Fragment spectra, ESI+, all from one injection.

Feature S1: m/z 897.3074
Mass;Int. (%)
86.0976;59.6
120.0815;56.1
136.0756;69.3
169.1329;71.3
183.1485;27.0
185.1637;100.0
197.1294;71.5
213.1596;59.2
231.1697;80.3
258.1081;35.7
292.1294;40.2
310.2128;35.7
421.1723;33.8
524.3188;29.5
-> By mass alone: 136.0756 C8H10NO+, 120.0815 C8H10N+. Commonly read as 136.0756 (tyrosine immonium), 120.0815 (phenylalanine immonium), though other structures fit. Elutes at 324 s.

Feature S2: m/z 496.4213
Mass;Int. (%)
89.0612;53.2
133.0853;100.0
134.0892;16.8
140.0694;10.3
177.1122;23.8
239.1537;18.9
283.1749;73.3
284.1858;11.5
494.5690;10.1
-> C26H58NO7+; most likely C26H54O7 as [M+NH4]+. No structure assigned. This scan alone may not settle the call. Elutes at 511 s.
Peak formulas, by exact mass: 283.1749 = C12H27O7+
Possible structures for C26H54O7 [M+NH4]+ (probability): 3,6,9,12,15,18-Hexaoxadotriacontan-1-ol, CCCCCCCCCCCCCCOCCOCCOCCOCCOCCOCCO 0.35 | none of these 0.65

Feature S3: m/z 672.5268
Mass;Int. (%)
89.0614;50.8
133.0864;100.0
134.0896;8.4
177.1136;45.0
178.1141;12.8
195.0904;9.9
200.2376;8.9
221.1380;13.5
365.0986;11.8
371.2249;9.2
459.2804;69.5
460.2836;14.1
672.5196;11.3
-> C34H74NO11+; most likely C34H70O11 as [M+NH4]+. No structure assigned. Likely class: Organooxygen compounds. Elutes at 505 s.
Peak formulas, by exact mass: 672.5196 = precursor | 459.2804 = C20H43O11+ | 221.1380 = C10H21O5+ | 200.2376 = C13H30N+ | 133.0864 = C6H13O3+
Possible structures for C34H70O11 [M+NH4]+ (probability): CCCCCCCCCCCCCCOCCOCCOCCOCCOCCOCCOCCOCCOCCOCCO 0.28 | CCCCCCCCCCCCC(C)OCCOCCOCCOCCOCCOCCOCCOCCOCCOCCO (in silico) 0.05 | none of these 0.67

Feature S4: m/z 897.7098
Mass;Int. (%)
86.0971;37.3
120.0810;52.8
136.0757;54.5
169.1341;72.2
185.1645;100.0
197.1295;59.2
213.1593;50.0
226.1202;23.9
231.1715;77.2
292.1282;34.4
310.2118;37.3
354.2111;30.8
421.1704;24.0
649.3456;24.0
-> By mass alone: 169.1341 C9H17N2O+, 136.0757 C8H10NO+, 120.0810 C8H10N+, 86.0971 C5H12N+. Commonly read as 136.0757 (tyrosine immonium), 120.0810 (phenylalanine immonium), 86.0971 (leucine or isoleucine immonium), though other structures fit. Elutes at 326 s.

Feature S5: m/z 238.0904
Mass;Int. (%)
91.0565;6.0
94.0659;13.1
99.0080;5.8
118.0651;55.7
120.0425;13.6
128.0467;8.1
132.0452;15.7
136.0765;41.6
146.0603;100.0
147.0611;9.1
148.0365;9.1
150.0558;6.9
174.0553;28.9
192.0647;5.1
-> Candidate ion formulas, none certain: C12H16NO2S+ 0.36. By mass alone: 136.0765 C8H10NO+, 118.0651 C8H8N+, 94.0659 C6H8N+. Commonly read as 136.0765 (tyrosine immonium), though other structures fit. Elutes at 36 s.

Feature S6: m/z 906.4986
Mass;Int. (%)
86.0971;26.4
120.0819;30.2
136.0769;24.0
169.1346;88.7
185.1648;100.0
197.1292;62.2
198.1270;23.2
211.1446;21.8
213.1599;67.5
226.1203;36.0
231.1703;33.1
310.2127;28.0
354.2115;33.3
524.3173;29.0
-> By mass alone: 86.0971 C5H12N+. Commonly read as 86.0971 (leucine or isoleucine immonium), though other structures fit. Elutes at 319 s.

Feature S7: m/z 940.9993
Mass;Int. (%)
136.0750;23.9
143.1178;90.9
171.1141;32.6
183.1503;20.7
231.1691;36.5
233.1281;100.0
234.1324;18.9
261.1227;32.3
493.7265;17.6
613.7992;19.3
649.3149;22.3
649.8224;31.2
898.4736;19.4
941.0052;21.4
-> By mass alone: 143.1178 C7H15N2O+. Elutes at 322 s.

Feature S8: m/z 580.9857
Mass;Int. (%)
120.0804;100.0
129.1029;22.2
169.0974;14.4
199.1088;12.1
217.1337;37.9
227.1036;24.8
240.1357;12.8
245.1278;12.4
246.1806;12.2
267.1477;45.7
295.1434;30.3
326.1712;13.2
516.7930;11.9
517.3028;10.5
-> By mass alone: 169.0974 C8H13N2O2+, 129.1029 C6H13N2O+. Elutes at 279 s.

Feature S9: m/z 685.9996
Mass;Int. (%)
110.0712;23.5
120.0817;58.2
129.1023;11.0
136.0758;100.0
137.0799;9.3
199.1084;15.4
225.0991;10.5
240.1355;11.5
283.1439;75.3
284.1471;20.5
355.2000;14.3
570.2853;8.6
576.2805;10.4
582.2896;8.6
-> By mass alone: 136.0758 C8H10NO+, 129.1023 C6H13N2O+, 110.0712 C5H8N3+. Commonly read as 136.0758 (tyrosine immonium), 110.0712 (histidine immonium), though other structures fit. Elutes at 233 s.

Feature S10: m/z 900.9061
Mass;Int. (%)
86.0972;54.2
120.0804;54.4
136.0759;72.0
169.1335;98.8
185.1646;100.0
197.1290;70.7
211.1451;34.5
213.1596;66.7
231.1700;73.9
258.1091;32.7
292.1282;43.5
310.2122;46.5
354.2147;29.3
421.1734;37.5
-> By mass alone: 136.0759 C8H10NO+. Commonly read as 136.0759 (tyrosine immonium), though other structures fit. Elutes at 316 s.

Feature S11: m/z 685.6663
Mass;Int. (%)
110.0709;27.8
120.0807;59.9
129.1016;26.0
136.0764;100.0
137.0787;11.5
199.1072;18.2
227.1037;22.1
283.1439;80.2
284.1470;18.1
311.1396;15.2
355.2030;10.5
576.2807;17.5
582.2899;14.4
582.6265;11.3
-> By mass alone: 136.0764 C8H10NO+, 120.0807 C8H10N+, 110.0709 C5H8N3+. Commonly read as 136.0764 (tyrosine immonium), 120.0807 (phenylalanine immonium), 110.0709 (histidine immonium), though other structures fit. Elutes at 231 s.

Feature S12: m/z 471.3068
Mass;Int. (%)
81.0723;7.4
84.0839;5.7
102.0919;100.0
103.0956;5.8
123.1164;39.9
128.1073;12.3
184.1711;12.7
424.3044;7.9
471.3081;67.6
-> C24H43N2O7+; most likely C24H42N2O7 as [M+H]+. No structure assigned. Elutes at 312 s.
Peak formulas, by exact mass: 471.3081 = precursor | 128.1073 = C7H14NO+ | 123.1164 = C9H15+ | 102.0919 = C5H12NO+

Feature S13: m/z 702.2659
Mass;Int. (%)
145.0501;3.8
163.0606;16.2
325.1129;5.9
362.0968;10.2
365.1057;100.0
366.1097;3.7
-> Candidate ion formulas, none certain: C37H40N3O11+ 0.20. By mass alone: 163.0606 C6H11O5+. Commonly read as 163.0606 (hexose oxonium), though other structures fit. Elutes at 24 s.

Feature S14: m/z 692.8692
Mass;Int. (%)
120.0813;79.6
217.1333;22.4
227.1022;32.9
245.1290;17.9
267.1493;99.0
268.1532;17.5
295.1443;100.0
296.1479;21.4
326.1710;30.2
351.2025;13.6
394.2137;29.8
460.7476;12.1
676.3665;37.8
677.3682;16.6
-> By mass alone: 120.0813 C8H10N+. Commonly read as 120.0813 (phenylalanine immonium), though other structures fit. Elutes at 289 s.

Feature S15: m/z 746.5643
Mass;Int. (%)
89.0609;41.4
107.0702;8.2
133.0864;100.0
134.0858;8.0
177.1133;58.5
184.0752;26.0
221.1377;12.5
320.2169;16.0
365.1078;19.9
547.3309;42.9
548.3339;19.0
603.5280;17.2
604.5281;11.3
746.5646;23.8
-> Ion formula probably C37H80NO13+. Likely class: Organooxygen compounds. Elutes at 482 s.
Peak formulas, by exact mass: 746.5646 = precursor | 184.0752 = C12H10NO+ | 177.1133 = C8H17O4+ | 133.0864 = C6H13O3+ | 107.0702 = C4H11O3+ | 89.0609 = C4H9O2+

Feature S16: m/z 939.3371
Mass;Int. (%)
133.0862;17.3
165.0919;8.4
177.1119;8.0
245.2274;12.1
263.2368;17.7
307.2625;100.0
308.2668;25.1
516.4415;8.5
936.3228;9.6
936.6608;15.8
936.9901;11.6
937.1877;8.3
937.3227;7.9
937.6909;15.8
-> By mass alone: 165.0919 C10H13O2+, 133.0862 C6H13O3+. Commonly read as 133.0862 (polyethylene glycol unit), though other structures fit. Elutes at 645 s.

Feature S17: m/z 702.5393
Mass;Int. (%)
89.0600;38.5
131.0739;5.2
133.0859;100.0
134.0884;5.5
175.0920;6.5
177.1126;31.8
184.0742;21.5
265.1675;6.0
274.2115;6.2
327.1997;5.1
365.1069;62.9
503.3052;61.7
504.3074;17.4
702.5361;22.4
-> Ion formula probably C35H76NO12+. Elutes at 482 s.
Peak formulas, by exact mass: 702.5361 = precursor | 184.0742 = C9H12O4+• | 177.1126 = C8H17O4+ | 133.0859 = C6H13O3+ | 89.0600 = C4H9O2+
Possible structures for C35H72O12 [M+NH4]+ (probability): CCCCCCCCCCCCCOCCOCCOCCOCCOCCOCCOCCOCCOCCOCCOCCO 0.26 | CCCCCCCCCCCC(C)OCCOCCOCCOCCOCCOCCOCCOCCOCCOCCOCCO (in silico) 0.04 | none of these 0.70

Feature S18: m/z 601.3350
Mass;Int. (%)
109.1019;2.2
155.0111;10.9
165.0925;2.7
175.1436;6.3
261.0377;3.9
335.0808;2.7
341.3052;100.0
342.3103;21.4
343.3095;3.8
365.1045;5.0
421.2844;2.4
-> Likely the lipid LPI 18:0 (C27H53O12P, [M+H]+). Elutes at 445 s.
Peak formulas, by exact mass: 341.3052 = C21H41O3+ | 155.0111 = C3H8O5P+

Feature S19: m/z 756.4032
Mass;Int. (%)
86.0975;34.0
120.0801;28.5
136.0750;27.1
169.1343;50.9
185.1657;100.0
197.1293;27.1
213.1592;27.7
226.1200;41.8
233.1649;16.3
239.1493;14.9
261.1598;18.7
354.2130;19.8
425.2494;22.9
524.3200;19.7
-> By mass alone: 169.1343 C9H17N2O+. Elutes at 318 s.

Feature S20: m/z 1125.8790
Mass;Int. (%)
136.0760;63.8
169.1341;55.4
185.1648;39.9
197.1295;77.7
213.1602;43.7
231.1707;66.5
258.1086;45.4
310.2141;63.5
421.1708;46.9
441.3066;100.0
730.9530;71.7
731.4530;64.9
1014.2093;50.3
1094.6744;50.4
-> By mass alone: 169.1341 C9H17N2O+, 136.0760 C8H10NO+. Commonly read as 136.0760 (tyrosine immonium), though other structures fit. Elutes at 312 s.

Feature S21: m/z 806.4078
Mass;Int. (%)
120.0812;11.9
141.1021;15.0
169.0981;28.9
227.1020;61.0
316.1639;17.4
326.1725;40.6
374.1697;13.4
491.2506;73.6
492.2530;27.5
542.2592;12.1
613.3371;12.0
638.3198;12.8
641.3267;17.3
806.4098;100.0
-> [M+H]+ of C41H55N7O10; probably CC(N)C(=O)N1CCCC1C(=O)NC(Cc1ccccc1)C(=O)N1CCCC1C(=O)NC(CCC(=O)O)C(=O)NC(C(=O)NC(Cc1ccccc1)C(=O)O)C(C)C or a near isomer. Likely class: Carboxylic acids and derivatives. Elutes at 271 s.
Peak formulas, by exact mass: 806.4098 = precursor | 641.3267 = C39H41N6O3+ | 638.3198 = C33H44N5O8+ | 542.2592 = C22H36N7O9+ | 491.2506 = C24H35N4O7+ | 227.1020 = C8H13N5O3+• | 169.0981 = C8H13N2O2+ | 141.1021 = C7H13N2O+ | 120.0812 = C8H10N+
Possible structures for C41H55N7O10 [M+H]+ (probability): CC(N)C(=O)N1CCCC1C(=O)NC(Cc1ccccc1)C(=O)N1CCCC1C(=O)NC(CCC(=O)O)C(=O)NC(C(=O)NC(Cc1ccccc1)C(=O)O)C(C)C 0.74 | none of these 0.26

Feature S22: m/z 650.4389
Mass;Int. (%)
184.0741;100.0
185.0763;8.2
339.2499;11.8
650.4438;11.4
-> Likely the lipid PC 25:1;O (C33H64NO9P, [M+H]+). Elutes at 479 s.
Peak formulas, by exact mass: 650.4438 = precursor | 184.0741 = C5H15NO4P+

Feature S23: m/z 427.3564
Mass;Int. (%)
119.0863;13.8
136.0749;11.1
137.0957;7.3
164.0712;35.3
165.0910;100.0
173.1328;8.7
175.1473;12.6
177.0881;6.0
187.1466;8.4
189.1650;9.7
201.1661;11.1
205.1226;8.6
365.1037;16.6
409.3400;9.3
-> By mass alone: 173.1328 C13H17+, 119.0863 C9H11+. Elutes at 525 s.

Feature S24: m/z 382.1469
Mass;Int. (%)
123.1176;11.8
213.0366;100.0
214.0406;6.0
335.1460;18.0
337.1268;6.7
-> Ion formula probably C16H25NNaO8+. Elutes at 381 s.
Peak formulas, by exact mass: 337.1268 = C15H22NaO7+ (CH3NO lost) | 213.0366 = C7H10NaO6+ | 123.1176 = C9H15+

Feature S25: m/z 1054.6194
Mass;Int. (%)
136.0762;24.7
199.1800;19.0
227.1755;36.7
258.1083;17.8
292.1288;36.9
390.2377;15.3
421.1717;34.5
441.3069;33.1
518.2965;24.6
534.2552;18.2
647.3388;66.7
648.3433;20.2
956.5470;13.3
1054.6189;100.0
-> By mass alone: 136.0762 C8H10NO+. Commonly read as 136.0762 (tyrosine immonium), though other structures fit. Elutes at 305 s.

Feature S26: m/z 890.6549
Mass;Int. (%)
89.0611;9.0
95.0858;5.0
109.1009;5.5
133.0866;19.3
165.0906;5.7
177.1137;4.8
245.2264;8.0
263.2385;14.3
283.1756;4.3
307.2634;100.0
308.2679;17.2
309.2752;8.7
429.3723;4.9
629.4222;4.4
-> Ion formula probably C48H92NO13+. This scan alone may not settle the call. Elutes at 648 s.
Peak formulas, by exact mass: 429.3723 = C29H49O2+ | 307.2634 = C20H35O2+ | 283.1756 = C12H27O7+ | 263.2385 = C18H31O+ | 245.2264 = C18H29+ | 165.0906 = C10H13O2+ | 109.1009 = C8H13+ | 95.0858 = C7H11+

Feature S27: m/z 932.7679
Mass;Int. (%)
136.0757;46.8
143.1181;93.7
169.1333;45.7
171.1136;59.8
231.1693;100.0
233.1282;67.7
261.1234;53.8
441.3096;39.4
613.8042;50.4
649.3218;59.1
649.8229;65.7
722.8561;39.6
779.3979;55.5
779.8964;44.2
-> By mass alone: 171.1136 C8H15N2O2+, 143.1181 C7H15N2O+, 136.0757 C8H10NO+. Commonly read as 136.0757 (tyrosine immonium), though other structures fit. Elutes at 324 s.

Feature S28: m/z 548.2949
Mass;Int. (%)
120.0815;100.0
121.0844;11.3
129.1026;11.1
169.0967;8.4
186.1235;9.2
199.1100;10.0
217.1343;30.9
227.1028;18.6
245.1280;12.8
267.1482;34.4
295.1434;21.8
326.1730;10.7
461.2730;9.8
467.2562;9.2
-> By mass alone: 129.1026 C6H13N2O+, 120.0815 C8H10N+. Commonly read as 120.0815 (phenylalanine immonium), though other structures fit. Elutes at 274 s.

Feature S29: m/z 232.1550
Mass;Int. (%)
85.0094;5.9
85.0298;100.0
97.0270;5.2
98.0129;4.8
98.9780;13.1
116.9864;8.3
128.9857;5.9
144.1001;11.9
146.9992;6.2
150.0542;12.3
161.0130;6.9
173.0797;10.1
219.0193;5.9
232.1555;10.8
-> Ion formula C11H22NO4+; adduct and structure open. This scan alone may not settle the call. Elutes at 27 s.

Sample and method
Source given for the study: food metagenome
MS platform: maXis
Preparation in this study: Standard ethanol extraction of liquid foods; C18 reversed-phase UHPLC on a Bruker maXis Impact, positive polarity data-dependent MS/MS.
Extract: ethanol
Method: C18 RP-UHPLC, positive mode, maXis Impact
Material: Milk_cows_fluid_whole
Study: GFOP - Food - Plate8 normalLQ
